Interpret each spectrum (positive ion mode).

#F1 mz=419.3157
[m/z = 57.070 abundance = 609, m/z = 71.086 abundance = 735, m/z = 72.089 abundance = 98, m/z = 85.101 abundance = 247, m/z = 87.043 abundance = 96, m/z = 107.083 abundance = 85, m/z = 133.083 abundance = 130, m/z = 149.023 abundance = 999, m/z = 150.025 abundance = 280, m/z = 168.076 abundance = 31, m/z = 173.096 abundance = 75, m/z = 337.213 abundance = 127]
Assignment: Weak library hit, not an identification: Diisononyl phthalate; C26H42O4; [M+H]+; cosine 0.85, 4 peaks. Tentative formulas, best first: C26H43O4+ 0.85. If C26H43O4+: peaks explained: 173.096 C12H13O+, 149.023 C8H5O3+, 87.043 C4H7O2+, 85.101 C6H13+, 71.086 C5H11+, 57.070 C4H9+. Retention 10.2 min.

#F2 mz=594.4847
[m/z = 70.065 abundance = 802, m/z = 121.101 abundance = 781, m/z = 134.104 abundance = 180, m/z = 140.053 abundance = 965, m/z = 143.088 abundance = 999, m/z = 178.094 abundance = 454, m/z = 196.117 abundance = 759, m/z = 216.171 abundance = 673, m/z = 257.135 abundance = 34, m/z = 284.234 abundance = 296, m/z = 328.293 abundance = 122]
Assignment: Small ions: 121.101 C9H13+, 70.065 C4H8N+. Possible markers: 70.065 (proline immonium). Retention 10.2 min.

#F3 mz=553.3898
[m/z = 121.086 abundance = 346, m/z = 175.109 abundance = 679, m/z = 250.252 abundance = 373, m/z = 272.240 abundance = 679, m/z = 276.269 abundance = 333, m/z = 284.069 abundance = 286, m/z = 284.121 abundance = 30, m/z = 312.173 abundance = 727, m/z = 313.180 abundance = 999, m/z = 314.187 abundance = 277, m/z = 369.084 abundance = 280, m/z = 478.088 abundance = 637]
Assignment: Best ion formula, uncertain: C30H58NaO5S+. This scan alone may not settle the call. Confidence 0.69. Retention 10.2 min.
Ranked candidates for C30H58O5S [M+Na]+: Didodecyl 3,3'-sulphinylbispropionate, CCCCCCCCCCCCOC(=O)CC[S+]([O-])CCC(=O)OCCCCCCCCCCCC (0.24) | something else (0.76)
Peak assignments: m/z 121.086 C5H13O3+ | m/z 175.109 C10H16NaO+ | m/z 313.180 C15H30NaO3S+

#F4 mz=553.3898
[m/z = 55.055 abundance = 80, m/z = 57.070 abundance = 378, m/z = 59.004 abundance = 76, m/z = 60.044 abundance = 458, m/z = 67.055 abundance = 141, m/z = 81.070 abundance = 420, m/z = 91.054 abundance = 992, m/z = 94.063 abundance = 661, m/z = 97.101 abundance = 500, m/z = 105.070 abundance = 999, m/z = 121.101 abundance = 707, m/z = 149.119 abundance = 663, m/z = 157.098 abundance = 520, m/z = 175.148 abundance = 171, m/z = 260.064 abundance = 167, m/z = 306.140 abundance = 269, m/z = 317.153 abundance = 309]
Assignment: Best ion formula, uncertain: C30H58NaO5S+. This scan alone may not settle the call. Confidence 0.69. Retention 10.2 min.
Ranked candidates for C30H58O5S [M+Na]+: Didodecyl 3,3'-sulphinylbispropionate, CCCCCCCCCCCCOC(=O)CC[S+]([O-])CCC(=O)OCCCCCCCCCCCC (0.24) | something else (0.76)
Peak assignments: m/z 55.055 C4H7+ | m/z 57.070 C4H9+ | m/z 81.070 C6H9+ | m/z 91.054 C7H7+ | m/z 97.101 C7H13+ | m/z 105.070 C8H9+ | m/z 121.101 C9H13+ | m/z 175.148 C13H19+

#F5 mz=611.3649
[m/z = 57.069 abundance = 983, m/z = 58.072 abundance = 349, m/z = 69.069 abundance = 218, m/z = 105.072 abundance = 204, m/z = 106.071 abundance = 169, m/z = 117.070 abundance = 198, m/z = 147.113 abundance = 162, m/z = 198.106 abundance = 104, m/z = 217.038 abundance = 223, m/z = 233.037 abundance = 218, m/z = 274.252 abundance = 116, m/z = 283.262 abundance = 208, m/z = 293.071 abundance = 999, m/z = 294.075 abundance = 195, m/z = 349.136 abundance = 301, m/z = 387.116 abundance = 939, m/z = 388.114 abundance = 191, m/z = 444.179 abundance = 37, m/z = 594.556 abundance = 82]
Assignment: Likely formula C40H51O3P ([M+H]+, ion C40H52O3P+). This scan alone may not settle the call. Confidence 0.87. Retention 10.1 min.
Peak assignments: m/z 57.069 C4H9+ | m/z 69.069 C5H9+ | m/z 117.070 C9H9+

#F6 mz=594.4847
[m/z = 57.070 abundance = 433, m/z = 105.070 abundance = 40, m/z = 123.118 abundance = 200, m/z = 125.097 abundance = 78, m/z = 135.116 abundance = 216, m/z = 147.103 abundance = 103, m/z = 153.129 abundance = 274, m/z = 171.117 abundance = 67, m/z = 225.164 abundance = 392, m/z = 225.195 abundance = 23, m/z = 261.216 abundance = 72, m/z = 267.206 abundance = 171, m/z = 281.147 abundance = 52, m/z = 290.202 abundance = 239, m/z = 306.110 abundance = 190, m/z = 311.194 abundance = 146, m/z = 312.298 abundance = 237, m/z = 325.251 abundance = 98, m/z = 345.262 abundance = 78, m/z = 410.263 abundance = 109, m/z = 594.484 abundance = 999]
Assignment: Small ions: 135.116 C10H15+, 105.070 C8H9+, 57.070 C4H9+. Retention 10.2 min.

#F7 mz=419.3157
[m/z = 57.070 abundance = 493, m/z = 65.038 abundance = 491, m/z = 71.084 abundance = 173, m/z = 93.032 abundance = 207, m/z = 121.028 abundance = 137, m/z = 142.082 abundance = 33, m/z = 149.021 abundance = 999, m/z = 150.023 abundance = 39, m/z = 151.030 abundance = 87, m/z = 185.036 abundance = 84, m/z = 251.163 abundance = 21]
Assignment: Ion formula C26H43O4+; adduct and structure open. This scan alone may not settle the call. Retention 10.1 min.

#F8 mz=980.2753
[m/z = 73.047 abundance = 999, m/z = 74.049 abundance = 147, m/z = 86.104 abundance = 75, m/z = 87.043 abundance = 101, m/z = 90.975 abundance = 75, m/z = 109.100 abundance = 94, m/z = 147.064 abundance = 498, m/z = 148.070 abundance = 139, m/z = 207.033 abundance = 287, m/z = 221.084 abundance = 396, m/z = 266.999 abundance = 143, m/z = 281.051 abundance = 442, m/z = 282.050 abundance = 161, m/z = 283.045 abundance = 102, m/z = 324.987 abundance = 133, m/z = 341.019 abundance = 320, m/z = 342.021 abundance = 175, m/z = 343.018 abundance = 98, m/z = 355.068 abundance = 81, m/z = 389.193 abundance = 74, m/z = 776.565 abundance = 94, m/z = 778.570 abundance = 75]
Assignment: Likely siloxane background ion. Confidence 0.95. Retention 10.1 min.

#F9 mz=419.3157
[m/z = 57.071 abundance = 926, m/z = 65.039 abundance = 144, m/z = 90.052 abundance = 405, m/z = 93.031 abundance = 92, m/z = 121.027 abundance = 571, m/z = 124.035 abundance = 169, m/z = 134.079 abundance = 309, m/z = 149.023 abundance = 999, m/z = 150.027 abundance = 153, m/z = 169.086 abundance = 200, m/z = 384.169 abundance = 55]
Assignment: Ion formula C26H43O4+; adduct and structure open. This scan alone may not settle the call. Retention 10.2 min.

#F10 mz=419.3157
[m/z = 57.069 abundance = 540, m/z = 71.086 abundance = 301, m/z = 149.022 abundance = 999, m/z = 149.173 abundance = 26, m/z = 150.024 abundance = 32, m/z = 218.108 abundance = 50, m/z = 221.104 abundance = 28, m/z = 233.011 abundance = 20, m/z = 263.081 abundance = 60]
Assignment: Tentative formulas, best first: C26H43O4+ 0.82. The first would be C26H42O4 as [M+H]+. If C26H43O4+: fragments: 149.022 C8H5O3+, 71.086 C5H11+, 57.069 C4H9+. Retention 10.2 min.

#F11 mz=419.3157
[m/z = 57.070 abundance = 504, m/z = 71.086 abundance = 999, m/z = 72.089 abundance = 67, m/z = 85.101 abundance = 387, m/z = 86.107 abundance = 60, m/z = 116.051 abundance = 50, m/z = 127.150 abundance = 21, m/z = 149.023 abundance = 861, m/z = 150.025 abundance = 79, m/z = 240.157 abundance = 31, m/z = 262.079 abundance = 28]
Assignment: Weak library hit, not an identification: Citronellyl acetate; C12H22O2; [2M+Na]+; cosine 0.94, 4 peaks. Tentative formulas, best first: C26H43O4+ 0.81. The first would be C26H42O4 as [M+H]+. If C26H43O4+: fragment formulas: 149.023 C8H5O3+, 85.101 C6H13+, 71.086 C5H11+, 57.070 C4H9+. Retention 10.1 min.

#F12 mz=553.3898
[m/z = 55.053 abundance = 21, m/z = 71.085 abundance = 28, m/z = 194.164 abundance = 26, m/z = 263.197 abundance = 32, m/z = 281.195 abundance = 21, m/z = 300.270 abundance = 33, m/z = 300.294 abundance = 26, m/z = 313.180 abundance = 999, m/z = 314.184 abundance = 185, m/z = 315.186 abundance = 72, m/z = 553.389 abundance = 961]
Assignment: Best ion formula, uncertain: C30H58NaO5S+. Confidence 0.71. Retention 10.2 min.
Ranked candidates for C30H58O5S [M+Na]+: Didodecyl 3,3'-sulphinylbispropionate, CCCCCCCCCCCCOC(=O)CC[S+]([O-])CCC(=O)OCCCCCCCCCCCC (0.20) | something else (0.80)
Peak assignments: m/z 313.180 C15H30NaO3S+ | m/z 553.389 C30H58NaO5S+ precursor

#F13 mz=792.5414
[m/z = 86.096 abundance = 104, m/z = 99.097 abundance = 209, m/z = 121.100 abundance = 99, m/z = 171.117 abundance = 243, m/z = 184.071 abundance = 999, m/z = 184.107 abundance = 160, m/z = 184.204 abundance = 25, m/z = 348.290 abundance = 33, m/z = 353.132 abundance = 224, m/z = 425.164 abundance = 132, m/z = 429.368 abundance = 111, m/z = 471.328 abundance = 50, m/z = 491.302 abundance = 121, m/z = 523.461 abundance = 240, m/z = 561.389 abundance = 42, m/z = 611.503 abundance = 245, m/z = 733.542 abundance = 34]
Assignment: Small ions: 171.117 C13H15+, 121.100 C9H13+, 86.096 C5H12N+. Retention 10.1 min.

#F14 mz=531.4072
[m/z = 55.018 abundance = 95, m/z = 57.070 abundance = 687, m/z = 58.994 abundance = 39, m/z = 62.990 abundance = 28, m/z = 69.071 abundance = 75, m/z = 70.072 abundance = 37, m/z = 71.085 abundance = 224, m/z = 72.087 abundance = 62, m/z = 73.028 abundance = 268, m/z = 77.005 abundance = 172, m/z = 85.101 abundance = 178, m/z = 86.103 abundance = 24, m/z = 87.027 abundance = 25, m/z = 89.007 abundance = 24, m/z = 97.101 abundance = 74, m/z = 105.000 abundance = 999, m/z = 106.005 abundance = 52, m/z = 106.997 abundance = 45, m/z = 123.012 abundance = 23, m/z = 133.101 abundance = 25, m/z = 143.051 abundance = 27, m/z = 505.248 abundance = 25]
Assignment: [M+H]+ of C30H58O5S; probably CCCCCCCCCCCCOC(=O)CCSCCC(=O)OCCCCCCC(O)CCCCC or a near isomer. Confidence 0.85. Retention 10.2 min.
Ranked candidates for C30H58O5S [M+H]+: Didodecyl 3,3'-sulphinylbispropionate, CCCCCCCCCCCCOC(=O)CC[S+]([O-])CCC(=O)OCCCCCCCCCCCC (0.30) | CCCCCCCCCCCCOC(=O)CCSCCC(=O)OCCCCCCC(O)CCCCC (0.05) | CCCCCCCCCCCCOC(=O)CCSCC(O)C(=O)OCCCCCCCCCCCC (0.04) | CC(C)CCCCCCCCCOC(=O)CC[S+]([O-])CCC(=O)OCCCCCCCCCC(C)C (in silico) (0.03) | CCCCCCCCCCCCOC(=O)CCSCCC(=O)OCCCCCCCCCCCCO (in silico) (0.03) | something else (0.55)
Peak assignments: m/z 55.018 C3H3O+ | m/z 57.070 C4H9+ | m/z 71.085 C5H11+ | m/z 73.028 C3H5O2+ | m/z 77.005 C2H5OS+ | m/z 85.101 C6H13+ | m/z 97.101 C7H13+ | m/z 105.000 C3H5O2S+ | m/z 106.997 C2H3O5+

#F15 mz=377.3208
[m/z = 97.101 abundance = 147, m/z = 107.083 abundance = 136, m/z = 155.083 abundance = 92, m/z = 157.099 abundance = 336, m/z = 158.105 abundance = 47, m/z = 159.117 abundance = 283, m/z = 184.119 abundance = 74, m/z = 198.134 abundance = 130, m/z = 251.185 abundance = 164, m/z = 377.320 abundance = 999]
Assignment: Ion formula C28H41+; adduct and structure open. This scan alone may not settle the call. Retention 10.2 min.

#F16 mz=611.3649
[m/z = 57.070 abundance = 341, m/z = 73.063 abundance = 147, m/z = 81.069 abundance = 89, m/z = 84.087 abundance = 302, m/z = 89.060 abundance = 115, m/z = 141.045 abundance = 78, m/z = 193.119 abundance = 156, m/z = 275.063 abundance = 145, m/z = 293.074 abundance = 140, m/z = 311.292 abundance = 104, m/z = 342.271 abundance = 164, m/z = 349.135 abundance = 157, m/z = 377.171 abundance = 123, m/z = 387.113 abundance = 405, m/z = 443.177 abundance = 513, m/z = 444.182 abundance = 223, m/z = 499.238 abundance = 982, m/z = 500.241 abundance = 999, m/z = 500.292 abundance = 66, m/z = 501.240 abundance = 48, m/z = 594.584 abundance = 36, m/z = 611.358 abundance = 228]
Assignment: Likely formula C40H51O3P ([M+H]+, ion C40H52O3P+). Confidence 0.90. Retention 10.1 min.
Peak assignments: m/z 57.070 C4H9+ | m/z 81.069 C6H9+ | m/z 387.113 C24H20O3P+ | m/z 443.177 C28H28O3P+ | m/z 499.238 C32H36O3P+ | m/z 611.358 C40H52O3P+ precursor

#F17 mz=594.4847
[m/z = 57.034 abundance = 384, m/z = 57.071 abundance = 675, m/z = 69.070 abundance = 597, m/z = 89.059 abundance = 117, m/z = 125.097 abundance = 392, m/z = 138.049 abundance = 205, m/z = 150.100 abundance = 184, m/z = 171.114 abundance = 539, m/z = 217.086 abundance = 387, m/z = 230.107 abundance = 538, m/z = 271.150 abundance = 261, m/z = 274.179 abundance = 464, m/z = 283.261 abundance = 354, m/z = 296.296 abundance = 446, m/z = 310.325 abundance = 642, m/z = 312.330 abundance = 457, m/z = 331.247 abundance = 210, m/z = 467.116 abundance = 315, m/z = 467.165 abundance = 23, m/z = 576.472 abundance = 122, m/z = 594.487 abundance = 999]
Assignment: Losses from the precursor: H2O to 576.472. Small ions: 89.059 C4H9O2+, 69.070 C5H9+, 57.034 C3H5O+. Possible markers: 89.059 (polyethylene glycol unit). Retention 10.2 min.

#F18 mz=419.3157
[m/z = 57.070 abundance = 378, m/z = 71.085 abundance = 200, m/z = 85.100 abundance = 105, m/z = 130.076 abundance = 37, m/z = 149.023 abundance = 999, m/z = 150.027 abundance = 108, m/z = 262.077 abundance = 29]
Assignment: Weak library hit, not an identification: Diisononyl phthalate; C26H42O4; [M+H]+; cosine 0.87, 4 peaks. Tentative formulas, best first: C26H43O4+ 0.82. If C26H43O4+: fragments: 149.023 C8H5O3+, 85.100 C6H13+, 71.085 C5H11+, 57.070 C4H9+. Retention 10.1 min.

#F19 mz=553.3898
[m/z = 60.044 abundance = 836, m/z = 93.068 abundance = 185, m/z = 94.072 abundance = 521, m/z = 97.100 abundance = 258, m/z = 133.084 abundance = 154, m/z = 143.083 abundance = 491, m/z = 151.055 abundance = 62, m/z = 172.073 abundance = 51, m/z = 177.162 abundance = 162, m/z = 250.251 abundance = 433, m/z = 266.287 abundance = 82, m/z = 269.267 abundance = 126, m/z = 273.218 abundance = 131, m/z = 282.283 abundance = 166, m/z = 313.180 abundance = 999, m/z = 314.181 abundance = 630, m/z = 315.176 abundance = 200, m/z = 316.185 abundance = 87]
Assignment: Best ion formula, uncertain: C30H58NaO5S+. This scan alone may not settle the call. Much of the strong signal is not assigned to this ion. Retention 10.3 min.

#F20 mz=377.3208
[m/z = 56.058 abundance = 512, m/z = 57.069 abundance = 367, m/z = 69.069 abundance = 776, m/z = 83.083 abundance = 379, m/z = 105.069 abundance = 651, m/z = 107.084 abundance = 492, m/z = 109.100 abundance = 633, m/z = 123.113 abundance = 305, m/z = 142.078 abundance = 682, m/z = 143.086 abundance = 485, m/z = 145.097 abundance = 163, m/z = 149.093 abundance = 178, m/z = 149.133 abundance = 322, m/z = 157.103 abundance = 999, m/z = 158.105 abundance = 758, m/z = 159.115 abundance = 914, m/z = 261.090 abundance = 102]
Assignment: Ion formula C28H41+; adduct and structure open. This scan alone may not settle the call. Retention 10.2 min.

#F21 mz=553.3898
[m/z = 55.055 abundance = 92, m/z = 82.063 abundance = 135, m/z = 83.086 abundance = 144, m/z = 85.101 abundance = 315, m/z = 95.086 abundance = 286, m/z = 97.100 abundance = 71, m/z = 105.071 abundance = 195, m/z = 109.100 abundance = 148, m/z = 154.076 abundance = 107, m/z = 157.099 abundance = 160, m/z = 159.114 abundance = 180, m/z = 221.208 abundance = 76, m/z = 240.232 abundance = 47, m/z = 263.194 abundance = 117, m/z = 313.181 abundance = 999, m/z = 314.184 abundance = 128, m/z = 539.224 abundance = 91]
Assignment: Best ion formula, uncertain: C33H54NaO5+. This scan alone may not settle the call. Retention 10.2 min.

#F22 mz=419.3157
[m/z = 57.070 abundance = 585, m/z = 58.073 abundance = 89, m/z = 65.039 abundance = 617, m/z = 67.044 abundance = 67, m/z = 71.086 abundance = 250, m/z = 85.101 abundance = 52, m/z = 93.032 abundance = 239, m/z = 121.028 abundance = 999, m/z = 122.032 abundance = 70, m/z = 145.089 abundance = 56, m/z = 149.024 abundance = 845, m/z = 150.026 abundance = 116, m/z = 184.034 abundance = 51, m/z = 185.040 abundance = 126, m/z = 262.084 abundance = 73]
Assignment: Likely formula C26H42O4 ([M+H]+, ion C26H43O4+). This scan alone may not settle the call. Confidence 0.78. Retention 10.2 min.
Ranked candidates for C26H42O4 [M+H]+: Diisononyl phthalate, CC(C)CCCCCCOC(=O)c1ccccc1C(=O)OCCCCCCC(C)C (0.30) | Octyl decyl phthalate, CCCCCCCCCCOC(=O)c1ccccc1C(=O)OCCCCCCCC (0.07) | Dinonyl phthalate, CCCCCCCCCOC(=O)c1ccccc1C(=O)OCCCCCCCCC (0.04) | something else (0.59)
Peak assignments: m/z 57.070 C4H9+ | m/z 65.039 C5H5+ | m/z 71.086 C5H11+ | m/z 85.101 C6H13+ | m/z 121.028 C7H5O2+

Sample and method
Species: Tunicata
MS platform: 6545 Q-TOF LC/MS
Preparation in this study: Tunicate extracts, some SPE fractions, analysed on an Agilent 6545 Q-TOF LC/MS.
Study design: Tunicates (mainly Didemnum and Lissoclinum) were collected in 2018 and extracted for LC-MS/MS natural product profiling. The runs are specimen extracts, fractions and blanks.
Run details: method: Agilent 6545 Q-TOF LC/MS; material: tunicate
Study: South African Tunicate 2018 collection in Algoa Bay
